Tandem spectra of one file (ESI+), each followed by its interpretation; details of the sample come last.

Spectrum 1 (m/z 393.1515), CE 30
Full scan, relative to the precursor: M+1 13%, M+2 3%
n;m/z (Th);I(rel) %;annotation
1;204.088;7;C9H10N5O+
2;216.088;98;C10H10N5O+
3;230.104;9;C11H12N5O+
4;240.088;39;C12H10N5O+
5;246.099;9;C11H12N5O2+
6;258.098;4;
7;268.083;8;
8;272.114;7;C13H14N5O2+
9;300.109;100;C14H14N5O3+
10;333.130;6;C14H17N6O4+
11;343.114;4;C15H15N6O4+
12;361.125;11;C15H17N6O5+
13;375.141;13;C16H19N6O5+
14;393.151;100;C16H21N6O6+ precursor
What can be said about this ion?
Tentatively COC(=O)NC(C(=O)OC)C(O)Cc1c(C)nc2n(C)c3nc[nH]c3c(=O)n12 (C16H20N6O6, [M+H]+). Class: Carboxylic acids and derivatives. It comes off at 6.3 min.
Structure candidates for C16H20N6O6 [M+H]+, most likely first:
COC(=O)NC(C(=O)OC)C(O)Cc1c(C)nc2n(C)c3nc[nH]c3c(=O)n12 (67%)
COC(=O)NC(CC(O)c1c(C)nc2n(C)c3nc[nH]c3c(=O)n12)C(=O)OC (in silico) (3%)
none of these (30%)

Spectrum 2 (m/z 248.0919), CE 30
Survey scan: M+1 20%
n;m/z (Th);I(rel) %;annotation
1;96.045;5;C5H6NO+
2;107.049;17;C7H7O+
3;174.091;8;C11H12NO+
4;202.086;100;C12H12NO2+
5;248.092;14;C13H14NO4+ precursor
Best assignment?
Best ion formula, uncertain: C13H14NO4+. It comes off at 6.3 min.

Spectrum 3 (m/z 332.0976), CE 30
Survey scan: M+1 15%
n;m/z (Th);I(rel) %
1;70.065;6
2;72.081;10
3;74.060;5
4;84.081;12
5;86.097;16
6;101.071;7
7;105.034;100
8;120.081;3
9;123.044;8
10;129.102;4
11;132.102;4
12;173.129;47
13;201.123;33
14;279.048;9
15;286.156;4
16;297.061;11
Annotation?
Mass differences fit H2O + NH3 to 297.061. Small ions: 123.044 C7H7O2+, 101.071 C4H9N2O+, 86.097 C5H12N+, 84.081 C5H10N+, 72.081 C4H10N+, 70.065 C4H8N+. It comes off at 6.3 min.

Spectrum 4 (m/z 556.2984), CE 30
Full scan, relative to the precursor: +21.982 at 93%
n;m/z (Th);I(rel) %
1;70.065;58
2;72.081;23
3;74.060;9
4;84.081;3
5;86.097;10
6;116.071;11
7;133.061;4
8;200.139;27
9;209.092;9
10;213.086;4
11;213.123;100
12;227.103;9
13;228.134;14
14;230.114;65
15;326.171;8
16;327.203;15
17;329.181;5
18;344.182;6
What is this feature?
Small ions: 116.071 C5H10NO2+, 86.097 C5H12N+, 74.060 C3H8NO+, 72.081 C4H10N+, 70.065 C4H8N+. Possible markers: 70.065 (proline immonium). It comes off at 6.2 min.

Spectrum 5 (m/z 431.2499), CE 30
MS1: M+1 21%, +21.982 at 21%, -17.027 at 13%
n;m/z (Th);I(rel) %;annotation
1;55.055;4;
2;70.065;28;C4H8N+
3;72.081;100;C4H10N+
4;84.045;6;C4H6NO+
5;84.081;17;C5H10N+
6;86.097;82;C5H12N+
7;102.055;10;C4H8NO2+
8;110.071;6;C5H8N3+
9;116.071;11;C5H10NO2+
10;118.086;6;C5H12NO2+
11;120.081;4;C8H10N+
12;129.065;4;
13;129.102;10;C6H13N2O+
14;147.113;4;
15;185.165;4;C10H21N2O+
16;189.123;51;C8H17N2O3+
17;197.128;16;C10H17N2O2+
18;215.139;63;C10H19N2O3+
19;215.162;4;
20;225.123;7;C11H17N2O3+
21;243.134;60;C11H19N2O4+
22;296.196;11;
23;298.140;5;C13H20N3O5+
24;314.171;8;C14H24N3O5+
25;324.192;18;C16H26N3O4+
26;342.203;14;C16H28N3O5+
27;431.249;7;C19H35N4O7+ precursor
What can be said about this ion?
[M+H]+ of C19H34N4O7; a weak lead is CCC(C)C(N)C(=O)NC(C)C(=O)NC(C(=O)NC(CCC(=O)O)C(=O)O)C(C)C or something close to it. It comes off at 6.3 min.

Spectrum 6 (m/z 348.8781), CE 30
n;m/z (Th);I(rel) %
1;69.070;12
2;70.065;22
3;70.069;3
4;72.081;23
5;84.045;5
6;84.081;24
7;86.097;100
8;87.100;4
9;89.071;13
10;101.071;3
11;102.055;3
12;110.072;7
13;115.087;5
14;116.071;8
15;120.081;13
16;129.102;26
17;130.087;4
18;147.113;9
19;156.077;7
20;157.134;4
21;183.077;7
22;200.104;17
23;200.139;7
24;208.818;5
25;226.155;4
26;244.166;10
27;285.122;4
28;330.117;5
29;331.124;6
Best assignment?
Small ions: 147.113 C6H15N2O2+, 129.102 C6H13N2O+, 120.081 C8H10N+, 116.071 C5H10NO2+, 110.072 C5H8N3+, 89.071 C3H9N2O+, 86.097 C5H12N+, 84.081 C5H10N+, 72.081 C4H10N+, 70.065 C4H8N+, 69.070 C5H9+. Possible markers: 86.097 (leucine or isoleucine immonium), 84.081 (lysine or pipecolate immonium), 70.065 (proline immonium). It comes off at 6.3 min.

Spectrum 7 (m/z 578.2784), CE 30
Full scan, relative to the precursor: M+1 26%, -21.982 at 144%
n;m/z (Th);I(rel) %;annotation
1;56.050;1;C3H6N+
2;70.065;8;C4H8N+
3;72.081;4;C4H10N+
4;84.045;1;C4H6NO+
5;84.081;4;C5H10N+
6;86.097;3;C5H12N+
7;110.071;2;C5H8N3+
8;116.071;1;C5H10NO2+
9;129.102;2;C6H13N2O+
10;138.052;2;
11;143.118;1;C7H15N2O+
12;235.106;2;C10H16N2NaO3+
13;237.120;2;
14;239.101;1;C9H16N2NaO4+
15;250.117;1;C10H17N3NaO3+
16;253.263;1;C16H33N2+
17;267.096;2;C10H13N5O4+•
18;285.108;1;C12H17N2O6+
19;294.143;3;C12H21N3NaO4+
20;321.190;3;
21;334.173;3;
22;338.169;6;C14H25N3NaO5+
23;340.150;2;C15H22N3O6+
24;350.106;1;C12H17N5NaO6+
25;366.166;1;C17H24N3O6+
26;375.160;1;
27;384.176;2;
28;437.199;4;
29;464.245;1;
30;472.257;1;C24H34N5O5+
31;481.228;5;C20H34N4NaO8+
32;489.281;7;C23H41N2O9+
33;534.259;3;
34;560.273;2;
35;561.265;3;
36;578.283;100;C25H41N5NaO9+ precursor
What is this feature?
Ion C25H41N5NaO9+, likely [M+Na]+ of C25H41N5O9; structure open. It comes off at 6.3 min.

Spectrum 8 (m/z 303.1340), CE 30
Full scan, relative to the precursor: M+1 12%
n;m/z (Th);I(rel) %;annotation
1;72.081;2;
2;84.081;3;C5H10N+
3;86.097;3;C5H12N+
4;195.092;49;C13H11N2+
5;207.091;6;C14H11N2+
6;225.102;2;
7;267.113;3;C16H15N2O2+
8;285.123;61;C16H17N2O3+
9;303.134;100;C16H19N2O4+ precursor
What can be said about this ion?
Tentatively Aspergillspin B, OCC(O)C(O)CC(O)c1nccc2c1[nH]c1ccccc12 (C16H18N2O4, [M+H]+). It comes off at 6.3 min.
Structure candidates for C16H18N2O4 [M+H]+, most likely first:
Aspergillspin B, OCC(O)C(O)CC(O)c1nccc2c1[nH]c1ccccc12 (67%)
none of these (33%)

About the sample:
Acquired on: Thermo Q Exactive Orbitrap
Run type: pooled QC
This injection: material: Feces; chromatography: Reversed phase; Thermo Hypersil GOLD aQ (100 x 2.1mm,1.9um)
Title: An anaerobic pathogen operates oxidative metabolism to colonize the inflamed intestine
